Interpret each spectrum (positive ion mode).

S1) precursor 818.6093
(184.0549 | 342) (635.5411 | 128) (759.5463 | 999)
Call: Best ion formula, uncertain: C48H85NO7P+. This scan alone may not settle the call. Some main peaks are unassigned, so the spectrum may be mixed. tR 19.7 min.

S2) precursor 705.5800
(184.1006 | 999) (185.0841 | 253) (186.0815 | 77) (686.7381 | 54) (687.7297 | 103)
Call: Best ion formula, uncertain: C40H82O7P+. This scan alone may not settle the call. (p = 0.82). tR 18.2 min.

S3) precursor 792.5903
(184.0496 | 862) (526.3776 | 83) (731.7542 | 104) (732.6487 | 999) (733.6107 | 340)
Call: Best ion formula, uncertain: C46H83NO7P+. This scan alone may not settle the call. Some main peaks are unassigned, so the spectrum may be mixed. tR 19.9 min.

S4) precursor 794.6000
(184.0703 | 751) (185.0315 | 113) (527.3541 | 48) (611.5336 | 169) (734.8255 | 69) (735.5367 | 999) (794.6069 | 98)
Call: Best ion formula, uncertain: C46H83NO7P+. What was isolated is the M+2 isotope of that ion. tR 19.9 min.

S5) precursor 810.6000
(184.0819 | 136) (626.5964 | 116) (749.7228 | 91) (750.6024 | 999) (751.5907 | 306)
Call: Best ion formula, uncertain: C46H85NO8P+. tR 20.9 min.

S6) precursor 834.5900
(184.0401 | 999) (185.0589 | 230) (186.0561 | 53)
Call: Best ion formula, uncertain: C48H83NO8P+. What was isolated is the M+2 isotope of that ion. (p = 0.55). tR 18.5 min.

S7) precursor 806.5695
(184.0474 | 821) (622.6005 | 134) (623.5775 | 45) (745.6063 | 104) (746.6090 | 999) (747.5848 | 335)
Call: Best ion formula, uncertain: C46H81NO8P+. This scan alone may not settle the call. Some main peaks are unassigned, so the spectrum may be mixed. tR 17.8 min.

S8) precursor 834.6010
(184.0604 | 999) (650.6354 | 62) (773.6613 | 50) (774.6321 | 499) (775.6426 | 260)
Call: A weak lead: PC 40:6, C48H84NO8P, [M+H]+. This scan alone may not settle the call. (p = 0.67). tR 19.6 min.
Peaks: 184.0604: C8H10NO4+

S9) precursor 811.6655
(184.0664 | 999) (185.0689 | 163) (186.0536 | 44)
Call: Best ion formula, uncertain: C47H92N2O6P+. This scan alone may not settle the call. tR 19.4 min.

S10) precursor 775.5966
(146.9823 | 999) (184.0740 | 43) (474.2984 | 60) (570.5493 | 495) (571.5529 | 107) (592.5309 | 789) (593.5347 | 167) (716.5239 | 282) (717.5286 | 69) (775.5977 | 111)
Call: Best ion formula, uncertain: C42H84N2O8P+. This scan alone may not settle the call. (p = 0.80). tR 19.4 min.
Peaks: 184.0740: C5H15NO4P+; 474.2984: C24H45NO6P+; 592.5309: C37H70NO4+; 716.5239: C39H75NO8P+; 775.5977: C42H84N2O8P+ (precursor)

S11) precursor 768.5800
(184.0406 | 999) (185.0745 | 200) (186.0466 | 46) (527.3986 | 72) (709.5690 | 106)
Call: Best ion formula, uncertain: C44H81NO7P+. What was isolated is the M+2 isotope of that ion. (p = 0.59). tR 19.8 min.

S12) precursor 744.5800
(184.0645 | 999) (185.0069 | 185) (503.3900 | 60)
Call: Best ion formula, uncertain: C42H81NO7P+. What was isolated is the M+2 isotope of that ion. (p = 0.55). tR 19.9 min.

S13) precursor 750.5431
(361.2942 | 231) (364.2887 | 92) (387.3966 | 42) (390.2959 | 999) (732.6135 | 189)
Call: Ion formula C43H77NO7P+; adduct and structure open. This scan alone may not settle the call. tR 20.5 min.

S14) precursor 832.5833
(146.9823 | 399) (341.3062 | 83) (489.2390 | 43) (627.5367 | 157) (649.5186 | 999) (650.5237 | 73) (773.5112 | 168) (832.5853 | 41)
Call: A weak lead: PC 38:4, C46H84NO8P, [M+Na]+. (p = 0.50). tR 20.6 min.
Peaks: 146.9823: C2H5NaO4P+; 341.3062: C21H41O3+; 489.2390: C25H39NaO6P+; 627.5367: C41H71O4+; 773.5112: C43H75NaO8P+; 832.5853: C46H84NNaO8P+ (precursor)

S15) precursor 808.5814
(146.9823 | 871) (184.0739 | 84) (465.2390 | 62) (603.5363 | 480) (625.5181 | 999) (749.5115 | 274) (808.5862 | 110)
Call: Likely formula C44H84NO8P ([M+Na]+, ion C44H84NNaO8P+). Likely class: Glycerophospholipids. (p = 0.70). tR 21.0 min.
Peaks: 146.9823: C2H5NaO4P+; 465.2390: C23H39NaO6P+; 603.5363: C39H71O4+; 749.5115: C41H75NaO8P+; 808.5862: C44H84NNaO8P+ (precursor)

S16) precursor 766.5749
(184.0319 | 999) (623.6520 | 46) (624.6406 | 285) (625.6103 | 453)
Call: Best ion formula, uncertain: C44H81NO7P+. (p = 0.72). tR 18.7 min.

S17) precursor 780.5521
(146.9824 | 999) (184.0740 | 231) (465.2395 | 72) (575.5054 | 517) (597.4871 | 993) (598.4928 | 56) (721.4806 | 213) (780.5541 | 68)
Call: Likely formula C42H80NO8P ([M+Na]+, ion C42H80NNaO8P+). Likely class: Glycerophospholipids. (p = 0.83). tR 19.3 min.
Peaks: 146.9824: C2H5NaO4P+; 465.2395: C23H39NaO6P+; 575.5054: C37H67O4+; 721.4806: C39H71NaO8P+; 780.5541: C42H80NNaO8P+ (precursor)

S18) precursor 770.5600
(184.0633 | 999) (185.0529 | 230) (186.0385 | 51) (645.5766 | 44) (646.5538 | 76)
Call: Best ion formula, uncertain: C43H79NO8P+. What was isolated is the M+2 isotope of that ion. tR 17.7 min.

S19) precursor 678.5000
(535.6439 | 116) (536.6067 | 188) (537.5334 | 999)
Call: Reads as inorganic or metal-containing ion. (p = 0.80). tR 18.1 min.

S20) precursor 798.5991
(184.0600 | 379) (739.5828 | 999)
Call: Best ion formula, uncertain: C45H85NO8P+. This scan alone may not settle the call. tR 20.5 min.

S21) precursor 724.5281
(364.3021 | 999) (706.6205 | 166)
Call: Likely formula C41H76NO8P ([M+H-H2O]+, ion C41H75NO7P+). Likely class: Glycerophospholipids. (p = 0.82). tR 20.2 min.
Peaks: 364.3021: C26H38N+

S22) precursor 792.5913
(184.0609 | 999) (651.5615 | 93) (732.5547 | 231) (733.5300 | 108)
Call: Best ion formula, uncertain: C46H83NO7P+. This scan alone may not settle the call. (p = 0.73). tR 19.5 min.
Peaks: 184.0609: C8H10NO4+

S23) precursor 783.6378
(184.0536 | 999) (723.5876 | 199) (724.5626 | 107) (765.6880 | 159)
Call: Best ion formula, uncertain: C45H88N2O6P+. This scan alone may not settle the call. tR 20.7 min.

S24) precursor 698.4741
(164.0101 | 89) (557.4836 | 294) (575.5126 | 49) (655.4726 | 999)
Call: Ion formula C36H70NNaO8P+; adduct and structure open. This scan alone may not settle the call. tR 18.1 min.

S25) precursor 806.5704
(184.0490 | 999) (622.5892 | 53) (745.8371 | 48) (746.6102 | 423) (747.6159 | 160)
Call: Best ion formula, uncertain: C46H81NO8P+. (p = 0.68). tR 18.6 min.

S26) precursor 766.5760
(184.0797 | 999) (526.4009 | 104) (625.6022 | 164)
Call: Best ion formula, uncertain: C44H81NO7P+. This scan alone may not settle the call. Some main peaks are unassigned, so the spectrum may be mixed. tR 19.6 min.

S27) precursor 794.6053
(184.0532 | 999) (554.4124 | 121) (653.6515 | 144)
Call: A weak lead: PC 38:3, C46H86NO8P, [M+H-H2O]+. (p = 0.59). tR 21.1 min.
Peaks: 554.4124: C32H59O5P+•

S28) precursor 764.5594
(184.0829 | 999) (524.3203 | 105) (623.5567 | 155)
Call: Best ion formula, uncertain: C44H79NO7P+. tR 18.4 min.

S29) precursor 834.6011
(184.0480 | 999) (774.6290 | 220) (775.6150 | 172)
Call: Best ion formula, uncertain: C48H85NO8P+. tR 20.2 min.

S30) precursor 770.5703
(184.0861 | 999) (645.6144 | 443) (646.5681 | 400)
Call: Likely formula C43H80NO8P ([M+H]+, ion C43H81NO8P+). Likely class: Glycerophospholipids. This scan alone may not settle the call. (p = 0.79). tR 18.2 min.

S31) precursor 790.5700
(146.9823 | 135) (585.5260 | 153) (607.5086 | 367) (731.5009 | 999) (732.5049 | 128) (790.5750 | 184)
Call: Likely formula C44H82NO7P ([M+Na]+, ion C44H82NNaO7P+). Likely class: Glycerophospholipids. (p = 0.77). tR 20.0 min.
Peaks: 146.9823: C2H5NaO4P+; 585.5260: C39H69O3+; 731.5009: C41H73NaO7P+; 790.5750: C44H82NNaO7P+ (precursor)

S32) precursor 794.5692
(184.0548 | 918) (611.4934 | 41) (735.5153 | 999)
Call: Best ion formula, uncertain: C45H81NO8P+. This scan alone may not settle the call. tR 17.9 min.

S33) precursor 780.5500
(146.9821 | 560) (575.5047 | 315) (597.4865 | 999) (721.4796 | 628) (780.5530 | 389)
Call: Likely formula C42H80NO8P ([M+Na]+, ion C42H80NNaO8P+). Likely class: Glycerophospholipids. (p = 0.83). tR 18.9 min.
Peaks: 146.9821: C2H5NaO4P+; 721.4796: C39H71NaO8P+; 780.5530: C42H80NNaO8P+ (precursor)

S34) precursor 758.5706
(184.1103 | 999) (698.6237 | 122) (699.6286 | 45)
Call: Likely formula C42H80NO8P ([M+H]+, ion C42H81NO8P+). Likely class: Glycerophospholipids. (p = 0.81). tR 19.9 min.
Peaks: 184.1103: C6H19NO3P+

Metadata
MS platform: LTQ Velos ETD
Run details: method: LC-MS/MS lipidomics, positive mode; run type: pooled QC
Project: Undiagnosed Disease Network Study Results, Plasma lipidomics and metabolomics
